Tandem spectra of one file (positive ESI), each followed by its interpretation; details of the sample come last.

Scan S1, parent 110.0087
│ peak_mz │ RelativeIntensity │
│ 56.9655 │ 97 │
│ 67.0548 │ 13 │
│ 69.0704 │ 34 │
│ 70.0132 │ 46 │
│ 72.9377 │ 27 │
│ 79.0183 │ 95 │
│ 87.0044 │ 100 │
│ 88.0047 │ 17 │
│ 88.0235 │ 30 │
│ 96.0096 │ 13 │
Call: No annotation. Retention time: 1.1 min.

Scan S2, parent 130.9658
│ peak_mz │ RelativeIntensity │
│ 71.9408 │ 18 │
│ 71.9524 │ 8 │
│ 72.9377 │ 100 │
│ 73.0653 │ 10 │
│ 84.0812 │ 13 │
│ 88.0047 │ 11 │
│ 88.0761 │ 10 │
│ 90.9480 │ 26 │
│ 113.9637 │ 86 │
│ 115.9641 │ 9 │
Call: Reads as iron adduct ion (FeC2H5NO2+). A better scan would help confirm this. Retention time: 1.1 min.

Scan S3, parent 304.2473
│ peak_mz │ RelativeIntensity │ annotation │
│ 69.0704 │ 77 │ C5H9+ │
│ 111.1169 │ 100 │ C8H15+ (loss of C8H19NO4) │
│ 112.1203 │ 4 │  │
│ 232.0055 │ 3 │  │
│ 253.8809 │ 12 │  │
│ 263.8752 │ 6 │  │
Call: Likely 2,2,4-Trimethyl-1,3-pentadienol diisobutyrate, CC(C)C(=O)OCC(C)(C)C(OC(=O)C(C)C)C(C)C or a close isomer (C16H30O4, [M+NH4]+). Class: Carboxylic acids and derivatives. Retention time: 1.1 min.
Chance of each structure for C16H30O4 [M+NH4]+: 2,2,4-Trimethyl-1,3-pentadienol diisobutyrate, CC(C)C(=O)OCC(C)(C)C(OC(=O)C(C)C)C(C)C: 44%; other: 56%

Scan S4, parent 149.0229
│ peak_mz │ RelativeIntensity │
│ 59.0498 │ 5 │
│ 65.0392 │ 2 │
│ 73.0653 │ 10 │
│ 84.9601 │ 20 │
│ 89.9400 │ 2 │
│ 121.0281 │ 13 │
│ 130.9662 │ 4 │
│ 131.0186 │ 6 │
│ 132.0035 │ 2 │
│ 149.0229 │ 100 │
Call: Ion formula C8H5O3+; adduct and structure open. Possibly formed in the source. Retention time: 1.1 min.

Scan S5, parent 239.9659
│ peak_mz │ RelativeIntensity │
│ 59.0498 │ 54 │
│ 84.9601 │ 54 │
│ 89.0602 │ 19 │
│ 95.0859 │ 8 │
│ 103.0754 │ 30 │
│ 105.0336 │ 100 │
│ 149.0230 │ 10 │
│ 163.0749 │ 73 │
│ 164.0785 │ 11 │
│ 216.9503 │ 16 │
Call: Likely inorganic or metal-containing ion. A better scan would help confirm this. Retention time: 1.1 min.

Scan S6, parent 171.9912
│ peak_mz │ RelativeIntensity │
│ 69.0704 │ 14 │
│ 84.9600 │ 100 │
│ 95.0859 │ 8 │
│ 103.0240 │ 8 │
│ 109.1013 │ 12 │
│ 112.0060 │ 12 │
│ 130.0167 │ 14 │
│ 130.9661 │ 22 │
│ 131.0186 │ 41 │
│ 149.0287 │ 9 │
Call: Likely inorganic or metal-containing ion. A better scan would help confirm this. Retention time: 1.1 min.

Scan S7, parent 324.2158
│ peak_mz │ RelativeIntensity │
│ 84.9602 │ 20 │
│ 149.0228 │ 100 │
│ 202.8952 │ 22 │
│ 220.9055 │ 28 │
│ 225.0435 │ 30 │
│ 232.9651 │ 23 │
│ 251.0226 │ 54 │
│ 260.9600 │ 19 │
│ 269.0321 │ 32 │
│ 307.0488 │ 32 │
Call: Ion C18H30NO4+, likely [M+NH4]+ of C18H26O4; structure open. Much of the strong signal is not assigned to this ion. Retention time: 1.1 min.

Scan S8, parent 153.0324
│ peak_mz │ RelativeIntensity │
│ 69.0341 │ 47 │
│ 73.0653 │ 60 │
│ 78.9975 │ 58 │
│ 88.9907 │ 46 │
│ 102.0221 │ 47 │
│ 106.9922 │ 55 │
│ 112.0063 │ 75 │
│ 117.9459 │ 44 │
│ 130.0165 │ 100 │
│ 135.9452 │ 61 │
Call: Neutral losses: HPO3 to 73.0653. Fragments with one fitting formula: 73.0653 C4H9O+. Retention time: 1.1 min.

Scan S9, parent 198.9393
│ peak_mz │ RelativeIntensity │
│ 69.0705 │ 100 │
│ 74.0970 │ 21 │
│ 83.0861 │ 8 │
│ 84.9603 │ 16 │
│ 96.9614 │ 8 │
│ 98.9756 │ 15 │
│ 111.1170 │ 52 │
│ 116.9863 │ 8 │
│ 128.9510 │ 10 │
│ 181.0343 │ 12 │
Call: Not annotated. Retention time: 1.1 min.

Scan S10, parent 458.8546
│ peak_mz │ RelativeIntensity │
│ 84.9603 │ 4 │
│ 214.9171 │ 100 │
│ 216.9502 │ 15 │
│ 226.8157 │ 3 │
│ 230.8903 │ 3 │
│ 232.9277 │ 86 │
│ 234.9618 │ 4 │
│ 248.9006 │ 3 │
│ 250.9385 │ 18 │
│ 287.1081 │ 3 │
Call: Likely inorganic or metal-containing ion. Retention time: 1.1 min.

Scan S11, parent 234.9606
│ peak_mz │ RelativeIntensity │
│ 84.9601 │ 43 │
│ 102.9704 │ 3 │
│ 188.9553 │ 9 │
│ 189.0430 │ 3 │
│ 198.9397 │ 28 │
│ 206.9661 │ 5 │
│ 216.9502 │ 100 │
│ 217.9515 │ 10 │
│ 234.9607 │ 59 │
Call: Likely inorganic or metal-containing ion. Retention time: 1.1 min.

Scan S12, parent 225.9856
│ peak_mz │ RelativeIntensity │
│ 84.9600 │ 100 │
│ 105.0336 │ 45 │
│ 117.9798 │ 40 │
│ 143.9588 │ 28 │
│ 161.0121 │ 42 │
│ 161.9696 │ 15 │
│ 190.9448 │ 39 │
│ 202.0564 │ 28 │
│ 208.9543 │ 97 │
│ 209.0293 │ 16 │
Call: Reads as iron adduct ion (FeC7H10N2OS+). Retention time: 1.1 min.

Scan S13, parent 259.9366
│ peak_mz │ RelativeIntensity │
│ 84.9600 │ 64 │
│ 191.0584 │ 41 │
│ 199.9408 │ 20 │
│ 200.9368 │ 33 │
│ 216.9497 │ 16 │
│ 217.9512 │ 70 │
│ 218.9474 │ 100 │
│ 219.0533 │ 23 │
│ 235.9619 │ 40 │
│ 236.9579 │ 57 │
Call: Likely inorganic or metal-containing ion. Retention time: 1.1 min.

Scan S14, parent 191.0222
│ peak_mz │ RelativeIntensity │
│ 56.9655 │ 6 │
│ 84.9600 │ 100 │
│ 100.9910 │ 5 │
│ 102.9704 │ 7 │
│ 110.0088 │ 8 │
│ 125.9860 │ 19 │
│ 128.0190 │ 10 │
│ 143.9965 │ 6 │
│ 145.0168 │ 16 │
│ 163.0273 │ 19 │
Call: Reads as calcium adduct ion (CaC5H11O5+). Retention time: 1.1 min.

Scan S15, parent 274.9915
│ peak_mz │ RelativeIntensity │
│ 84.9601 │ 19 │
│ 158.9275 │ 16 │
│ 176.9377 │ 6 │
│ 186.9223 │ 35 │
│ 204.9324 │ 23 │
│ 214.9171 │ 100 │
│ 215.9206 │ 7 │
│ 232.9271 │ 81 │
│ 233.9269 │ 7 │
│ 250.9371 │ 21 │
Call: Likely inorganic or metal-containing ion. Retention time: 1.1 min.

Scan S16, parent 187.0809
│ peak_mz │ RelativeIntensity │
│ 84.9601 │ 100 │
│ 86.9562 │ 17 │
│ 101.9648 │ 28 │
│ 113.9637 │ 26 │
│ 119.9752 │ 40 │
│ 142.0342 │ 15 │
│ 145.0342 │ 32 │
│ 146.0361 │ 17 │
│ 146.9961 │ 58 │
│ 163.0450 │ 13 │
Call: Neutral losses: C3H6 to 145.0342. Retention time: 1.1 min.

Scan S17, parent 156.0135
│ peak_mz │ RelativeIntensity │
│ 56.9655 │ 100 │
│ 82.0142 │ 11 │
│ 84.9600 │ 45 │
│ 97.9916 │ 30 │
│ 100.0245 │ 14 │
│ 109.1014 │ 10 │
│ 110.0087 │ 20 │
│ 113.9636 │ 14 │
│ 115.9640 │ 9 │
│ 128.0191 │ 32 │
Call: Likely inorganic or metal-containing ion. A better scan would help confirm this. Retention time: 1.1 min.

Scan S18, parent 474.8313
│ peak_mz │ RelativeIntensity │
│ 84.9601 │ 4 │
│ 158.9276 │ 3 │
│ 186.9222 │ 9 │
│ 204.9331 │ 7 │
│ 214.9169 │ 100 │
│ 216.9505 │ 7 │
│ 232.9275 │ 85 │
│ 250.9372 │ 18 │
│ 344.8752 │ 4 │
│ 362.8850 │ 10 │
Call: Likely inorganic or metal-containing ion. Retention time: 1.1 min.

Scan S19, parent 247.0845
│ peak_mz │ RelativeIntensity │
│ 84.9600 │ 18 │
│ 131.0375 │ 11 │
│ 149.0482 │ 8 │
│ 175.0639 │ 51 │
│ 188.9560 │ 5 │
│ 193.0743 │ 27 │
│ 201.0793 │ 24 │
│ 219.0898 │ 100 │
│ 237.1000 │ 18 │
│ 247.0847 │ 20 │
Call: Reads as calcium adduct ion (CaC9H19O5+). Retention time: 1.1 min.

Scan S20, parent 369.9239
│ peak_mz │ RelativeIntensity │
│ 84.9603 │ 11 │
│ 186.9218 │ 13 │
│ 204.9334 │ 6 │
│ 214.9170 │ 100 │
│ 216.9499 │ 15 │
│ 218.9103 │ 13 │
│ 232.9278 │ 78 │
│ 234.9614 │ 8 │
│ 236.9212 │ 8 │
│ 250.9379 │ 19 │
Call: Likely inorganic or metal-containing ion. Retention time: 1.1 min.

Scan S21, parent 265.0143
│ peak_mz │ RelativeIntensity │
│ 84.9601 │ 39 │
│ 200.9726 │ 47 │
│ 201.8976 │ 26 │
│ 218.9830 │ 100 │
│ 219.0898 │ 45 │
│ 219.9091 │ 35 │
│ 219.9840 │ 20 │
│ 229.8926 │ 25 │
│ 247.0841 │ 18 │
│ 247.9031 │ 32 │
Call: Likely inorganic or metal-containing ion. Retention time: 1.1 min.

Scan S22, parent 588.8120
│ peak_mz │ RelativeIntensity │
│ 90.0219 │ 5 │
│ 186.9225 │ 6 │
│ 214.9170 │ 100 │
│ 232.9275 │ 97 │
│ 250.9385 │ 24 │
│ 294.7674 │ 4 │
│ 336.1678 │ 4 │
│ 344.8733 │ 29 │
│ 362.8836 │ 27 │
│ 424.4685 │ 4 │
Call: Likely inorganic or metal-containing ion. Retention time: 1.2 min.

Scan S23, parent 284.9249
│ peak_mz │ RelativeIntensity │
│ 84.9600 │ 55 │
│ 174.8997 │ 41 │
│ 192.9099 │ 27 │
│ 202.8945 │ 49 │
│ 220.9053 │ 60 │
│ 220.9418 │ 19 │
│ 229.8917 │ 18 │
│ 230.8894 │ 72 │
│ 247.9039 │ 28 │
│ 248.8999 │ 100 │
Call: Likely inorganic or metal-containing ion. Retention time: 1.2 min.

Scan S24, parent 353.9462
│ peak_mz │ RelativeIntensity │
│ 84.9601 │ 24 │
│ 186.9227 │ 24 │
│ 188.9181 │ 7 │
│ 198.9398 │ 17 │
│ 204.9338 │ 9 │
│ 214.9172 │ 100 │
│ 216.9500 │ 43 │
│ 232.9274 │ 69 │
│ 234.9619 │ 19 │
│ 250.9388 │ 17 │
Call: Likely inorganic or metal-containing ion. Retention time: 1.2 min.

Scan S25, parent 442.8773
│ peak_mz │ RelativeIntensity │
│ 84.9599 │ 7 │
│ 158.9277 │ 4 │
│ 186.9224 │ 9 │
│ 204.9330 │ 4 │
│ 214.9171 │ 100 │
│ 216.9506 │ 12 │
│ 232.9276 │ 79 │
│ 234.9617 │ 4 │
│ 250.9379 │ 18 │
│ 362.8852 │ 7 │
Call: Likely inorganic or metal-containing ion. Retention time: 1.2 min.

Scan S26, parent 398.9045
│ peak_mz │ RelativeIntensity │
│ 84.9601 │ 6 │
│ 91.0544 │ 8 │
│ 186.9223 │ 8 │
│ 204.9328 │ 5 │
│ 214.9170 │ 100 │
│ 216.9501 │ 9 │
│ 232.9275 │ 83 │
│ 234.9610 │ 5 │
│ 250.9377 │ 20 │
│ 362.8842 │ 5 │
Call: Likely inorganic or metal-containing ion. Retention time: 1.2 min.

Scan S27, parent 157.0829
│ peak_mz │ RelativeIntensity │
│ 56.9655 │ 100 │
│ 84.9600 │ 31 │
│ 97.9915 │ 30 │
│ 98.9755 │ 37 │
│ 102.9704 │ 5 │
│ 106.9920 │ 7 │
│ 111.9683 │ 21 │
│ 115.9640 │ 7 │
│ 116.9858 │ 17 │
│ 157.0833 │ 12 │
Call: Ion formula probably C6H14NaO3+. A better scan would help confirm this. Much of the strong signal is not assigned to this ion. Retention time: 1.2 min.

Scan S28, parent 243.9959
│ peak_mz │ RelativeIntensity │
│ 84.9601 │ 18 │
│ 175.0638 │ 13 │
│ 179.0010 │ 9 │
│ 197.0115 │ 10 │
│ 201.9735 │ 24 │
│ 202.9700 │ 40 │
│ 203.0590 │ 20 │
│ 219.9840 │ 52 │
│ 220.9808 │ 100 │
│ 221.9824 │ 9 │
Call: Likely inorganic or metal-containing ion. Retention time: 1.2 min.

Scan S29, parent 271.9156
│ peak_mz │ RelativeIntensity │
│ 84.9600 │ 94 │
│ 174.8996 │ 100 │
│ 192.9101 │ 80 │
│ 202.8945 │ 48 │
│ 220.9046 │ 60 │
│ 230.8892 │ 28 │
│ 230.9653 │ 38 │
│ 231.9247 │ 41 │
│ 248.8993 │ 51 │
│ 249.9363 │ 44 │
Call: Likely inorganic or metal-containing ion. Retention time: 1.2 min.

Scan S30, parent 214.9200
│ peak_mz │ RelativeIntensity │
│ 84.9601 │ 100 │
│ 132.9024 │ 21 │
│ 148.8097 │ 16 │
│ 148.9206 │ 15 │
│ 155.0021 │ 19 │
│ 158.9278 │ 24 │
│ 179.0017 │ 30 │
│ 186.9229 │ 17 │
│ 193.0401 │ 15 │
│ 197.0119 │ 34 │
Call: Likely inorganic or metal-containing ion. Retention time: 1.2 min.

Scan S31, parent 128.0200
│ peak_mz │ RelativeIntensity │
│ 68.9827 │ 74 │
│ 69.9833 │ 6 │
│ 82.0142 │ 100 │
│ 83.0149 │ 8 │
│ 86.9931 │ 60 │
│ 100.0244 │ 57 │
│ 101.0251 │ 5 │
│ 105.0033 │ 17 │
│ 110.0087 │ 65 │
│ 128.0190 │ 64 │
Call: Reads as magnesium adduct ion (MgC3H6NO3+). Retention time: 1.2 min.

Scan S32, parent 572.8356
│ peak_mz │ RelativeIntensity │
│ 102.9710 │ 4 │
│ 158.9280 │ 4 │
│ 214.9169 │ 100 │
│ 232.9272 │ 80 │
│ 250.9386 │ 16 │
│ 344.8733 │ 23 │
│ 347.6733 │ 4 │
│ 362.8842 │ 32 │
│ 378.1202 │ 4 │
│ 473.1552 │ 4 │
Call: Likely inorganic or metal-containing ion. Retention time: 1.2 min.

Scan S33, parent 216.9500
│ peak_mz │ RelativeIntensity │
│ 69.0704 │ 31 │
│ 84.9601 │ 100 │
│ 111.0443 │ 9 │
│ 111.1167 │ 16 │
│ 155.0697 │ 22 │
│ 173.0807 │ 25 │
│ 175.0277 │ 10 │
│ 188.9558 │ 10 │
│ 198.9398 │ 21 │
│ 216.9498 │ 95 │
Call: Likely inorganic or metal-containing ion. A better scan would help confirm this. Retention time: 1.2 min.

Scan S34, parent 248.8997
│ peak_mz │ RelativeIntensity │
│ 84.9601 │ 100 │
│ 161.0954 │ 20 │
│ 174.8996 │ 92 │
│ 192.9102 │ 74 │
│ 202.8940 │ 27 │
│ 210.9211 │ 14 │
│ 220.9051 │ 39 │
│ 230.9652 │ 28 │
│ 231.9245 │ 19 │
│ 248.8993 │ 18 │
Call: Likely inorganic or metal-containing ion. Retention time: 1.2 min.

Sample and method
Listed for the study as a whole: Bacteria, Fungi
Mass spectrometer: Q Exactive Plus
Material: building material coupon swab
Setting: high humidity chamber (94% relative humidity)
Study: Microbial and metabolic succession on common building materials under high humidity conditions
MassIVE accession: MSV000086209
